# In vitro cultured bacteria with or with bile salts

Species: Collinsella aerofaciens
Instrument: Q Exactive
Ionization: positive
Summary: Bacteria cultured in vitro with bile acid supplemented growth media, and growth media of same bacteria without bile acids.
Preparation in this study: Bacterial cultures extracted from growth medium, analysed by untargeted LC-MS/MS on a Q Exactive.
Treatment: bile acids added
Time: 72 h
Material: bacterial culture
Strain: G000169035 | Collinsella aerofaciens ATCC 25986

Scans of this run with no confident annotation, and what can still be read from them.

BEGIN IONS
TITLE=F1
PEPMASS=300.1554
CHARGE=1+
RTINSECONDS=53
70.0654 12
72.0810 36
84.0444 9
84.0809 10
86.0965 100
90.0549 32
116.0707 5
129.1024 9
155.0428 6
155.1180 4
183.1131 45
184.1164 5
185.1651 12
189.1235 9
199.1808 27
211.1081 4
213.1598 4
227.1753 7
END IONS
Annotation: Likely formula C13H21N3O5 ([M+H]+, ion C13H22N3O5+). Confidence 0.82.
Possible structures for C13H21N3O5 [M+H]+ (probability): CC(NC(=O)C(NC(=O)C1CCC(=O)N1)C(C)C)C(=O)O (in silico), p=0.11; CC(NC(=O)C1CCC(=O)N1)C(=O)NC(C(=O)O)C(C)C (in silico), p=0.03; not listed, p=0.86
Peak formulas, by exact mass: 213.1598: C11H21N2O2+ (C2HNO3 lost); 211.1081: C10H15N2O3+ (C3H7NO2 lost); 189.1235: C8H17N2O3+; 185.1651: C10H21N2O+; 183.1131: C9H15N2O2+; 129.1024: C6H13N2O+; 116.0707: C5H10NO2+; 90.0549: C3H8NO2+; 86.0965: C5H12N+; 84.0809: C5H10N+; 84.0444: C4H6NO+; 72.0810: C4H10N+; 70.0654: C4H8N+

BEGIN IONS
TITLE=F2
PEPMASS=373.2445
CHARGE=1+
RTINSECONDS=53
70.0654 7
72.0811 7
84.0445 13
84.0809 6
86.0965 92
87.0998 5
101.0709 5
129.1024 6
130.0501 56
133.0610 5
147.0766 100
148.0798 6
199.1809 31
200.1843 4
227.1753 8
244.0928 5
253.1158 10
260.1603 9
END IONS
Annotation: [M+H]+ of C17H32N4O5; a weak lead is Ile-Ile-Gln, CCC(C)C(N)C(=O)NC(C(=O)NC(CCC(N)=O)C(=O)O)C(C)CC or something close to it. Confidence 0.52.
Possible structures for C17H32N4O5 [M+H]+ (probability): Ile-Ile-Gln, CCC(C)C(N)C(=O)NC(C(=O)NC(CCC(N)=O)C(=O)O)C(C)CC, p=0.12; Ile-Leu-Gln, CCC(C)C(N)C(=O)NC(CC(C)C)C(=O)NC(CCC(N)=O)C(=O)O, p=0.04; Leu-Leu-Gln, CC(C)CC(N)C(=O)NC(CC(C)C)C(=O)NC(CCC(N)=O)C(=O)O, p=0.03; not listed, p=0.81
Peak formulas, by exact mass: 260.1603: C11H22N3O4+; 244.0928: C9H14N3O5+; 227.1753: C12H23N2O2+; 199.1809: C11H23N2O+; 147.0766: C5H11N2O3+; 133.0610: C4H9N2O3+; 130.0501: C5H8NO3+; 129.1024: C6H13N2O+; 101.0709: C4H9N2O+; 86.0965: C5H12N+; 84.0809: C5H10N+; 84.0445: C4H6NO+; 72.0811: C4H10N+; 70.0654: C4H8N+

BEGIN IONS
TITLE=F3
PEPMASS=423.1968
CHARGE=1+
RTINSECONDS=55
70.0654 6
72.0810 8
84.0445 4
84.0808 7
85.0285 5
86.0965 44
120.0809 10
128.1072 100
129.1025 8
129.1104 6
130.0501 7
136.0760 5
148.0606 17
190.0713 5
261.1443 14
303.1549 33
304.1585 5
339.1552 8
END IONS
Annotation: [M+H]+ of C17H30N2O10; a weak lead is N-Fructosyl isoleucylglutamate, CCC(C)C(NCC1(O)OCC(O)C(O)C1O)C(=O)NC(CCC(=O)O)C(=O)O or something close to it. Class: Carboxylic acids and derivatives. Confidence 0.55.
Possible structures for C17H30N2O10 [M+H]+ (probability): N-Fructosyl isoleucylglutamate, CCC(C)C(NCC1(O)OCC(O)C(O)C1O)C(=O)NC(CCC(=O)O)C(=O)O, p=0.17; not listed, p=0.83
Peak formulas, by exact mass: 339.1552: C16H23N2O6+ (CH8O4 lost); 303.1549: C13H23N2O6+; 261.1443: C11H21N2O5+; 190.0713: C7H12NO5+; 148.0606: C5H10NO4+; 136.0760: C8H10NO+; 130.0501: C5H8NO3+; 129.1025: C6H13N2O+; 128.1072: C7H14NO+; 120.0809: C8H10N+; 86.0965: C5H12N+; 85.0285: C4H5O2+; 84.0808: C5H10N+; 84.0445: C4H6NO+; 72.0810: C4H10N+; 70.0654: C4H8N+

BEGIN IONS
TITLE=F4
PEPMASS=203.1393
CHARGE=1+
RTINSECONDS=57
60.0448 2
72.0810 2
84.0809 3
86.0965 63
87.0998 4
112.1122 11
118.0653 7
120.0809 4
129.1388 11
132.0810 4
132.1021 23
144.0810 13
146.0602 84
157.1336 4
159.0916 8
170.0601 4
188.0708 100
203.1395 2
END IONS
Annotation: Tentative composition C9H19N2O3+. Much of the strong signal is not assigned to this ion.

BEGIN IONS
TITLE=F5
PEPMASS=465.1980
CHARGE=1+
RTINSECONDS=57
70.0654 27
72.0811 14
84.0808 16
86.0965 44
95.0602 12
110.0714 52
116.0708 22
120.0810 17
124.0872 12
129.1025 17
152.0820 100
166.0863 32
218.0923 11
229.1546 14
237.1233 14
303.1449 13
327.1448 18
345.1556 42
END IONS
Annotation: Likely formula C21H28N4O8 ([M+H]+, ion C21H29N4O8+). Class: Carboxylic acids and derivatives. Confidence 0.85.
Peak formulas, by exact mass: 303.1449: C15H19N4O3+; 237.1233: C12H17N2O3+; 229.1546: C11H21N2O3+; 218.0923: C11H12N3O2+; 166.0863: C9H12NO2+; 152.0820: C7H10N3O+; 129.1025: C6H13N2O+; 124.0872: C6H10N3+; 120.0810: C8H10N+; 116.0708: C5H10NO2+; 110.0714: C5H8N3+; 95.0602: C5H7N2+; 86.0965: C5H12N+; 84.0808: C5H10N+; 72.0811: C4H10N+; 70.0654: C4H8N+

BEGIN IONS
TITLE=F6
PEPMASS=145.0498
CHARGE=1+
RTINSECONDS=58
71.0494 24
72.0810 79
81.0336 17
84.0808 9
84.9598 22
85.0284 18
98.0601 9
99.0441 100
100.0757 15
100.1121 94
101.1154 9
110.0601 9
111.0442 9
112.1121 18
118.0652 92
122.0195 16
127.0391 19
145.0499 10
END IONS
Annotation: Composition C6H9O4+; not identified further. Much of the strong signal is not assigned to this ion.

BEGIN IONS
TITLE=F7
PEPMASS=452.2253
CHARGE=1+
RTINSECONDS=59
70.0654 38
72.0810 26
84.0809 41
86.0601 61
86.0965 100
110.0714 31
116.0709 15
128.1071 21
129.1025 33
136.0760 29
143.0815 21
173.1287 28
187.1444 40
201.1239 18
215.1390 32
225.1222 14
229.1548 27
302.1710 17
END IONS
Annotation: Tentative composition C18H34N3O10+. Confidence 0.77.
Peak formulas, by exact mass: 302.1710: C13H24N3O5+; 229.1548: C11H21N2O3+; 215.1390: C10H19N2O3+; 201.1239: C9H17N2O3+; 187.1444: C9H19N2O2+; 173.1287: C8H17N2O2+; 143.0815: C6H11N2O2+; 136.0760: C8H10NO+; 129.1025: C6H13N2O+; 128.1071: C7H14NO+; 116.0709: C5H10NO2+; 110.0714: C5H8N3+; 86.0965: C5H12N+; 86.0601: C4H8NO+; 84.0809: C5H10N+; 72.0810: C4H10N+; 70.0654: C4H8N+

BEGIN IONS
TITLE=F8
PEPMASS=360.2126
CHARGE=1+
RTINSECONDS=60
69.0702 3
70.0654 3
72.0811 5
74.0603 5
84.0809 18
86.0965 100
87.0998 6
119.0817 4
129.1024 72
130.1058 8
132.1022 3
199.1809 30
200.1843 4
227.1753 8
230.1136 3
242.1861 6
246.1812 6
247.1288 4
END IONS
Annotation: Likely formula C16H29N3O6 ([M+H]+, ion C16H30N3O6+). Confidence 0.95.
Possible structures for C16H29N3O6 [M+H]+ (probability): Ile-Ile-Asp, CCC(C)C(N)C(=O)NC(C(=O)NC(CC(=O)O)C(=O)O)C(C)CC, p=0.11; Ile-Leu-Asp, CCC(C)C(N)C(=O)NC(CC(C)C)C(=O)NC(CC(=O)O)C(=O)O, p=0.09; Leu-Ile-Asp, CCC(C)C(NC(=O)C(N)CC(C)C)C(=O)NC(CC(=O)O)C(=O)O, p=0.08; Leu-Leu-Asp, CC(C)CC(N)C(=O)NC(CC(C)C)C(=O)NC(CC(=O)O)C(=O)O, p=0.06; not listed, p=0.66
Peak formulas, by exact mass: 247.1288: C10H19N2O5+; 246.1812: C11H24N3O3+; 242.1861: C12H24N3O2+; 227.1753: C12H23N2O2+; 199.1809: C11H23N2O+; 129.1024: C6H13N2O+; 86.0965: C5H12N+; 84.0809: C5H10N+; 74.0603: C3H8NO+; 72.0811: C4H10N+

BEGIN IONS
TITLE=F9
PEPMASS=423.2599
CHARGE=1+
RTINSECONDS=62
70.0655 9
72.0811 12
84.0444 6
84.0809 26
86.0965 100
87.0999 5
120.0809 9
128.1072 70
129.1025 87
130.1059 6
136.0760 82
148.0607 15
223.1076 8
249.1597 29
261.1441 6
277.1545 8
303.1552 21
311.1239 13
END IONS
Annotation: Likely formula C21H34N4O5 ([M+H]+, ion C21H35N4O5+). Confidence 0.80.
Possible structures for C21H34N4O5 [M+H]+ (probability): isoleucyltyrosyllysine, CCC(C)C(N)C(=O)NC(Cc1ccc(O)cc1)C(=O)NC(CCCCN)C(=O)O, p=0.05; leucyltyrosyllysine, CC(C)CC(N)C(=O)NC(Cc1ccc(O)cc1)C(=O)NC(CCCCN)C(=O)O, p=0.05; Tyr-Lys-Ile, CCC(C)C(NC(=O)C(CCCCN)NC(=O)C(N)Cc1ccc(O)cc1)C(=O)O, p=0.04; not listed, p=0.86
Peak formulas, by exact mass: 277.1545: C15H21N2O3+; 261.1441: C11H21N2O5+; 249.1597: C14H21N2O2+; 223.1076: C11H15N2O3+; 148.0607: C5H10NO4+; 136.0760: C8H10NO+; 129.1025: C6H13N2O+; 128.1072: C7H14NO+; 120.0809: C8H10N+; 86.0965: C5H12N+; 84.0809: C5H10N+; 84.0444: C4H6NO+; 72.0811: C4H10N+; 70.0655: C4H8N+

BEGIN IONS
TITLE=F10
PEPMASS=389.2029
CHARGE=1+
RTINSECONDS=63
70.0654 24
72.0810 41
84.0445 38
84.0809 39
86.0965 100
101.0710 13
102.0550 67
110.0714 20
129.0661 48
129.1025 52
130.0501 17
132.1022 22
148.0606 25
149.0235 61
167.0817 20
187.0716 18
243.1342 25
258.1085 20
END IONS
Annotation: Likely formula C16H28N4O7 ([M+H]+, ion C16H29N4O7+). Confidence 0.97.
Possible structures for C16H28N4O7 [M+H]+ (probability): Gln-Glu-Ile, CCC(C)C(NC(=O)C(CCC(=O)O)NC(=O)C(N)CCC(N)=O)C(=O)O, p=0.07; Gln-Glu-Leu, CC(C)CC(NC(=O)C(CCC(=O)O)NC(=O)C(N)CCC(N)=O)C(=O)O, p=0.06; Glu-Gln-Leu, CC(C)CC(NC(=O)C(CCC(N)=O)NC(=O)C(N)CCC(=O)O)C(=O)O, p=0.03; not listed, p=0.84
Peak formulas, by exact mass: 258.1085: C10H16N3O5+; 243.1342: C11H19N2O4+; 187.0716: C7H11N2O4+; 167.0817: C8H11N2O2+; 149.0235: C8H5O3+; 148.0606: C5H10NO4+; 132.1022: C6H14NO2+; 130.0501: C5H8NO3+; 129.1025: C6H13N2O+; 129.0661: C5H9N2O2+; 110.0714: C5H8N3+; 102.0550: C4H8NO2+; 101.0710: C4H9N2O+; 86.0965: C5H12N+; 84.0809: C5H10N+; 84.0445: C4H6NO+; 72.0810: C4H10N+; 70.0654: C4H8N+

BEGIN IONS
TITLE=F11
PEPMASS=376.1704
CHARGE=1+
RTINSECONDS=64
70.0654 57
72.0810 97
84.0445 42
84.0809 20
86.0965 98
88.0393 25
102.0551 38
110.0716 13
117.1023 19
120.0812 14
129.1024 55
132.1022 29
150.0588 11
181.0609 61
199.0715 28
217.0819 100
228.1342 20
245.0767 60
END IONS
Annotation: Likely formula C15H25N3O8 ([M+H]+, ion C15H26N3O8+). Class: Polypeptides. Confidence 0.94.
Possible structures for C15H25N3O8 [M+H]+ (probability): Asp-Glu-Ile, CCC(C)C(NC(=O)C(CCC(=O)O)NC(=O)C(N)CC(=O)O)C(=O)O, p=0.12; Asp-Glu-Leu, CC(C)CC(NC(=O)C(CCC(=O)O)NC(=O)C(N)CC(=O)O)C(=O)O, p=0.10; Glu-Asp-Leu, CC(C)CC(NC(=O)C(CC(=O)O)NC(=O)C(N)CCC(=O)O)C(=O)O, p=0.03; not listed, p=0.75
Peak formulas, by exact mass: 245.0767: C9H13N2O6+; 228.1342: C10H18N3O3+; 217.0819: C8H13N2O5+; 199.0715: C8H11N2O4+; 181.0609: C8H9N2O3+; 132.1022: C6H14NO2+; 129.1024: C6H13N2O+; 120.0812: C8H10N+; 117.1023: C5H13N2O+; 110.0716: C5H8N3+; 102.0551: C4H8NO2+; 88.0393: C3H6NO2+; 86.0965: C5H12N+; 84.0809: C5H10N+; 84.0445: C4H6NO+; 72.0810: C4H10N+; 70.0654: C4H8N+

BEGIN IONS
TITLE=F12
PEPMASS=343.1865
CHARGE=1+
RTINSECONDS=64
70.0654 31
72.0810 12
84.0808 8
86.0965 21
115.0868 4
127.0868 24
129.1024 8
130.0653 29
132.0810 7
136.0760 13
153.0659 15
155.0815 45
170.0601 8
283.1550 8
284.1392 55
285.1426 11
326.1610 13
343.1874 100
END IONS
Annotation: Tentative composition C17H23N6O2+. Confidence 0.66.
Possible structures for C17H22N6O2 [M+H]+ (probability): NC(N)=NCCCC1NC(=O)C(Cc2c[nH]c3ccccc23)NC1=O, p=0.35; not listed, p=0.65
Peak formulas, by exact mass: 343.1874: C17H23N6O2+ precursor; 326.1610: C17H20N5O2+ (NH3 lost); 284.1392: C16H18N3O2+ (CH5N3 lost); 283.1550: C16H19N4O+ (CH4N2O lost); 170.0601: C11H8NO+; 155.0815: C7H11N2O2+; 153.0659: C7H9N2O2+; 136.0760: C8H10NO+; 132.0810: C9H10N+; 130.0653: C9H8N+; 129.1024: C6H13N2O+; 127.0868: C6H11N2O+; 115.0868: C5H11N2O+; 86.0965: C5H12N+; 84.0808: C5H10N+; 72.0810: C4H10N+; 70.0654: C4H8N+

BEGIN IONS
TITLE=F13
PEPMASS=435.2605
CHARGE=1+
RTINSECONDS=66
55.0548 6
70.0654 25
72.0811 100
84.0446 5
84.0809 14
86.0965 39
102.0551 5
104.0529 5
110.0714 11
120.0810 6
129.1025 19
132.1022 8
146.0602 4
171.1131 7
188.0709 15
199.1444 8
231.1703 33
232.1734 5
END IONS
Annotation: Tentative composition C22H35N4O5+. The call may need more than this one scan. Confidence 0.61.
Peak formulas, by exact mass: 231.1703: C11H23N2O3+; 199.1444: C10H19N2O2+; 188.0709: C11H10NO2+; 171.1131: C8H15N2O2+; 146.0602: C9H8NO+; 132.1022: C6H14NO2+; 129.1025: C6H13N2O+; 120.0810: C8H10N+; 110.0714: C5H8N3+; 102.0551: C4H8NO2+; 86.0965: C5H12N+; 84.0809: C5H10N+; 84.0446: C4H6NO+; 72.0811: C4H10N+; 70.0654: C4H8N+; 55.0548: C4H7+

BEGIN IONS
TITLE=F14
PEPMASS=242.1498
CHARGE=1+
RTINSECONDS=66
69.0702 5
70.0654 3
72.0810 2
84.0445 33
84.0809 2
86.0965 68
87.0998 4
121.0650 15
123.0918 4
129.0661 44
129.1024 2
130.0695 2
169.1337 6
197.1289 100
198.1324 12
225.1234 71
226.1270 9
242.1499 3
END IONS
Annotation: [M+H]+ of C11H19N3O3; a weak lead is CC(C)CC1NC(=O)C(CCC(N)=O)NC1=O or something close to it. Class: Carboxylic acids and derivatives. Confidence 0.63.
Possible structures for C11H19N3O3 [M+H]+ (probability): CC(C)CC1NC(=O)C(CCC(N)=O)NC1=O, p=0.63; 3-(5-butan-2-yl-3,6-dioxopiperazin-2-yl)propanamide, CCC(C)C1NC(=O)C(CCC(N)=O)NC1=O (in silico), p=0.03; not listed, p=0.34
Peak formulas, by exact mass: 242.1499: C11H20N3O3+ precursor; 225.1234: C11H17N2O3+ (NH3 lost); 197.1289: C10H17N2O2+ (CH3NO lost); 169.1337: C9H17N2O+ (C2H3NO2 lost); 129.0661: C5H9N2O2+; 121.0650: C8H9O+; 86.0965: C5H12N+; 84.0445: C4H6NO+; 69.0702: C5H9+

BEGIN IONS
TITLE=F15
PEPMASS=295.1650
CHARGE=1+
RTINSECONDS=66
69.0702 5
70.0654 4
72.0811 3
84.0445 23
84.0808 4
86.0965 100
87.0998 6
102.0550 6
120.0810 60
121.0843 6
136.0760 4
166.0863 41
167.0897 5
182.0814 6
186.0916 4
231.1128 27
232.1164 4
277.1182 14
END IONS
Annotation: [M+H]+ of C15H22N2O4; a weak lead is H-Leu-Tyr-OH, CC(C)CC(N)C(=O)NC(Cc1ccc(O)cc1)C(=O)O or something close to it. Confidence 0.54.
Possible structures for C15H22N2O4 [M+H]+ (probability): H-Leu-Tyr-OH, CC(C)CC(N)C(=O)NC(Cc1ccc(O)cc1)C(=O)O, p=0.54; Ile-Tyr, CCC(C)C(N)C(=O)NC(Cc1ccc(O)cc1)C(=O)O, p=0.11; not listed, p=0.35
Peak formulas, by exact mass: 231.1128: C13H15N2O2+ (C2H8O2 lost); 186.0916: C12H12NO+; 182.0814: C9H12NO3+; 166.0863: C9H12NO2+; 136.0760: C8H10NO+; 120.0810: C8H10N+; 102.0550: C4H8NO2+; 86.0965: C5H12N+; 84.0445: C4H6NO+; 70.0654: C4H8N+; 69.0702: C5H9+

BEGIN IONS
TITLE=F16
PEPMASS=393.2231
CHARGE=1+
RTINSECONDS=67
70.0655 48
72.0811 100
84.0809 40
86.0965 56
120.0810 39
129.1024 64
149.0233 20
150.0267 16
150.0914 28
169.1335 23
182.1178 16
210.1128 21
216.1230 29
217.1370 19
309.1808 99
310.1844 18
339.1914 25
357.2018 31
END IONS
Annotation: Likely formula C17H32N2O8 ([M+H]+, ion C17H33N2O8+). Class: Carboxylic acids and derivatives. Confidence 0.73.
Peak formulas, by exact mass: 357.2018: C17H29N2O6+ (2 H2O lost); 339.1914: C17H27N2O5+ (3 H2O lost); 309.1808: C16H25N2O4+ (CH8O4 lost); 216.1230: C10H18NO4+; 210.1128: C11H16NO3+; 182.1178: C10H16NO2+; 169.1335: C9H17N2O+; 150.0914: C9H12NO+; 149.0233: C8H5O3+; 129.1024: C6H13N2O+; 120.0810: C8H10N+; 86.0965: C5H12N+; 84.0809: C5H10N+; 72.0811: C4H10N+; 70.0655: C4H8N+

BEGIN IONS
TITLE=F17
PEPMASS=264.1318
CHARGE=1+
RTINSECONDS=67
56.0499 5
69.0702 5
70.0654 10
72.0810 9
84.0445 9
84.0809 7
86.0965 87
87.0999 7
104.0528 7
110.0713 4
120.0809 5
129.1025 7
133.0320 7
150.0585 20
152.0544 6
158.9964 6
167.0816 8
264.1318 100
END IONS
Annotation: Likely formula C11H19N3O3 ([M+Na]+, ion C11H19N3NaO3+). Class: Carboxylic acids and derivatives. Another ion of the same compound would help confirm this. Confidence 0.90.
Peak formulas, by exact mass: 264.1318: C11H19N3NaO3+ precursor; 167.0816: C8H11N2O2+ (C3H8NNaO lost); 129.1025: C6H13N2O+; 120.0809: C8H10N+; 110.0713: C5H8N3+; 86.0965: C5H12N+; 84.0809: C5H10N+; 84.0445: C4H6NO+; 72.0810: C4H10N+; 70.0654: C4H8N+; 69.0702: C5H9+; 56.0499: C3H6N+

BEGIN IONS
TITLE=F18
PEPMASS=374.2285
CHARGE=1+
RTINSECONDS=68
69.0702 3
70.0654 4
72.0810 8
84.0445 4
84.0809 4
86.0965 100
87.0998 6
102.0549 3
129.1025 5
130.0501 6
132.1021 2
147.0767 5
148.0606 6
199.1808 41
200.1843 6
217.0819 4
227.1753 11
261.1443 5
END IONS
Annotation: [M+H]+ of C17H31N3O6; a weak lead is Ile-Ile-Glu, CCC(C)C(N)C(=O)NC(C(=O)NC(CCC(=O)O)C(=O)O)C(C)CC or something close to it. Confidence 0.51.
Possible structures for C17H31N3O6 [M+H]+ (probability): Ile-Ile-Glu, CCC(C)C(N)C(=O)NC(C(=O)NC(CCC(=O)O)C(=O)O)C(C)CC, p=0.16; Leu-Leu-Glu, CC(C)CC(N)C(=O)NC(CC(C)C)C(=O)NC(CCC(=O)O)C(=O)O, p=0.10; Ile-Leu-Glu, CCC(C)C(N)C(=O)NC(CC(C)C)C(=O)NC(CCC(=O)O)C(=O)O, p=0.07; Leu-Ile-Glu, CCC(C)C(NC(=O)C(N)CC(C)C)C(=O)NC(CCC(=O)O)C(=O)O, p=0.05; not listed, p=0.62
Peak formulas, by exact mass: 261.1443: C11H21N2O5+; 227.1753: C12H23N2O2+; 199.1808: C11H23N2O+; 148.0606: C5H10NO4+; 147.0767: C5H11N2O3+; 130.0501: C5H8NO3+; 129.1025: C6H13N2O+; 86.0965: C5H12N+; 84.0809: C5H10N+; 72.0810: C4H10N+

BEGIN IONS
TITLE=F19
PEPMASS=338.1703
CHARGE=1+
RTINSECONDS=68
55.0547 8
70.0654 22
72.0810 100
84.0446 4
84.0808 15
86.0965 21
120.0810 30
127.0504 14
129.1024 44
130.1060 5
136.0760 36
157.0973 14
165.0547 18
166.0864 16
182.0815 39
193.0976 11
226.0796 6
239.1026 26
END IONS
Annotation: [M+H]+ of C16H23N3O5; a weak lead is Val-Gly-Tyr, CC(C)C(N)C(=O)NCC(=O)NC(Cc1ccc(O)cc1)C(=O)O or something close to it. Confidence 0.52.
Possible structures for C16H23N3O5 [M+H]+ (probability): Val-Gly-Tyr, CC(C)C(N)C(=O)NCC(=O)NC(Cc1ccc(O)cc1)C(=O)O, p=0.34; Gly-Val-Tyr, CC(C)C(NC(=O)CN)C(=O)NC(Cc1ccc(O)cc1)C(=O)O, p=0.08; not listed, p=0.58
Peak formulas, by exact mass: 239.1026: C11H15N2O4+ (C5H9NO lost); 193.0976: C10H13N2O2+; 182.0815: C9H12NO3+; 166.0864: C9H12NO2+; 165.0547: C9H9O3+; 157.0973: C7H13N2O2+; 136.0760: C8H10NO+; 129.1024: C6H13N2O+; 127.0504: C5H7N2O2+; 120.0810: C8H10N+; 86.0965: C5H12N+; 84.0808: C5H10N+; 84.0446: C4H6NO+; 72.0810: C4H10N+; 70.0654: C4H8N+; 55.0547: C4H7+

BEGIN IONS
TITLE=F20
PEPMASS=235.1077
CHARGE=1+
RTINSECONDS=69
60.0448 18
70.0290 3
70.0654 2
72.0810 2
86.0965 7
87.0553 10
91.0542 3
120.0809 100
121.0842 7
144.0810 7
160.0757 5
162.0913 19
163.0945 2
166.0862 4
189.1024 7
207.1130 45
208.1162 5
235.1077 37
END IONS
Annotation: [M+H]+ of C12H14N2O3; a weak lead is CYCLO(-PHE-SER), O=C1NC(Cc2ccccc2)C(=O)NC1CO or something close to it. Class: Carboxylic acids and derivatives. Confidence 0.62.
Possible structures (probability): CYCLO(-PHE-SER), O=C1NC(Cc2ccccc2)C(=O)NC1CO as [M+H]+, p=0.62; Ser-phe, NC(CO)C(=O)NC(Cc1ccccc1)C(=O)O as [M+H-H2O]+, p=0.06; not listed, p=0.32
Peak formulas, by exact mass: 235.1077: C12H15N2O3+ precursor; 207.1130: C11H15N2O2+ (CO lost); 189.1024: C11H13N2O+ (CH2O2 lost); 166.0862: C9H12NO2+ (C3H3NO lost); 162.0913: C10H12NO+ (C2H3NO2 lost); 160.0757: C10H10NO+ (C2H5NO2 lost); 144.0810: C10H10N+ (C2H5NO3 lost); 120.0809: C8H10N+; 87.0553: C3H7N2O+; 60.0448: C2H6NO+

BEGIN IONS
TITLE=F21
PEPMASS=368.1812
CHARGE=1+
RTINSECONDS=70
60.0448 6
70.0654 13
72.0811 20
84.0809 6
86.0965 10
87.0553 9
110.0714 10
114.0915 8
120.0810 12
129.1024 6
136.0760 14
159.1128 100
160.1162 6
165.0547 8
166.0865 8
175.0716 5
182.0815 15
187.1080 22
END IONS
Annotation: [M+H]+ of C17H25N3O6; a weak lead is Ser-Val-Tyr, CC(C)C(NC(=O)C(N)CO)C(=O)NC(Cc1ccc(O)cc1)C(=O)O or something close to it. Confidence 0.52.
Possible structures for C17H25N3O6 [M+H]+ (probability): Ser-Val-Tyr, CC(C)C(NC(=O)C(N)CO)C(=O)NC(Cc1ccc(O)cc1)C(=O)O, p=0.28; Val-Ser-Tyr, CC(C)C(N)C(=O)NC(CO)C(=O)NC(Cc1ccc(O)cc1)C(=O)O, p=0.05; not listed, p=0.67
Peak formulas, by exact mass: 187.1080: C8H15N2O3+; 182.0815: C9H12NO3+; 175.0716: C6H11N2O4+; 166.0865: C9H12NO2+; 165.0547: C9H9O3+; 159.1128: C7H15N2O2+; 136.0760: C8H10NO+; 129.1024: C6H13N2O+; 120.0810: C8H10N+; 114.0915: C6H12NO+; 110.0714: C5H8N3+; 87.0553: C3H7N2O+; 86.0965: C5H12N+; 84.0809: C5H10N+; 72.0811: C4H10N+; 70.0654: C4H8N+; 60.0448: C2H6NO+

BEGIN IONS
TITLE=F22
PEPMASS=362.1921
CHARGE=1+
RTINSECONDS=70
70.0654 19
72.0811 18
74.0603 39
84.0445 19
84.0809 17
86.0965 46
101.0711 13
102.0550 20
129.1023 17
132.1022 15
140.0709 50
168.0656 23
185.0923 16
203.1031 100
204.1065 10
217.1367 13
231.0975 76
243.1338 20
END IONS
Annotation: [M+H]+ of C15H27N3O7; a weak lead is Thr-Glu-Ile, CCC(C)C(NC(=O)C(CCC(=O)O)NC(=O)C(N)C(C)O)C(=O)O or something close to it. Class: Polypeptides. Confidence 0.51.
Possible structures for C15H27N3O7 [M+H]+ (probability): Thr-Glu-Leu, CC(C)CC(NC(=O)C(CCC(=O)O)NC(=O)C(N)C(C)O)C(=O)O, p=0.25; Thr-Glu-Ile, CCC(C)C(NC(=O)C(CCC(=O)O)NC(=O)C(N)C(C)O)C(=O)O, p=0.09; not listed, p=0.66
Peak formulas, by exact mass: 243.1338: C11H19N2O4+; 231.0975: C9H15N2O5+; 203.1031: C8H15N2O4+; 185.0923: C8H13N2O3+; 168.0656: C8H10NO3+; 140.0709: C7H10NO2+; 132.1022: C6H14NO2+; 129.1023: C6H13N2O+; 102.0550: C4H8NO2+; 101.0711: C4H9N2O+; 86.0965: C5H12N+; 84.0809: C5H10N+; 84.0445: C4H6NO+; 74.0603: C3H8NO+; 72.0811: C4H10N+; 70.0654: C4H8N+

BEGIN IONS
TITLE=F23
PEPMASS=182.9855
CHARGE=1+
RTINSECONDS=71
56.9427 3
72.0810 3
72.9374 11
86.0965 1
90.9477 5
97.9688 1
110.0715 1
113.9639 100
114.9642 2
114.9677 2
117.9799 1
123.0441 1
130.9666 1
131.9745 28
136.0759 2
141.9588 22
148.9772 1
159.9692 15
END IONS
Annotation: Likely inorganic or metal-containing ion. Confidence 0.80.

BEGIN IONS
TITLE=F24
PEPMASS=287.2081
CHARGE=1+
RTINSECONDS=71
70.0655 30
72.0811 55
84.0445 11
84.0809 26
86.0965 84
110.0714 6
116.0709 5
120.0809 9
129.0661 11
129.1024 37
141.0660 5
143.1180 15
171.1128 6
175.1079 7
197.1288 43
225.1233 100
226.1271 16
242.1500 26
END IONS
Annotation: Tentative formulas, best first: C13H27N4O3+ (79% of fragment height). Losses from the precursor: C2H7N to 242.1500. Fragments with one fitting formula: 143.1180 C7H15N2O+, 141.0660 C6H9N2O2+, 129.1024 C6H13N2O+, 129.0661 C5H9N2O2+, 120.0809 C8H10N+, 116.0709 C5H10NO2+, 110.0714 C5H8N3+, 86.0965 C5H12N+, 84.0809 C5H10N+, 84.0445 C4H6NO+, 72.0811 C4H10N+, 70.0655 C4H8N+.

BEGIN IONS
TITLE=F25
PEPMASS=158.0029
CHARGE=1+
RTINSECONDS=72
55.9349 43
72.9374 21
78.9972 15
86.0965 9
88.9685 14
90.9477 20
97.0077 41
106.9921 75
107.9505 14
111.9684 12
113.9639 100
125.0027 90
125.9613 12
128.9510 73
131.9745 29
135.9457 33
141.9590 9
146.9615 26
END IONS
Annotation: Likely inorganic or metal-containing ion. Confidence 0.80.
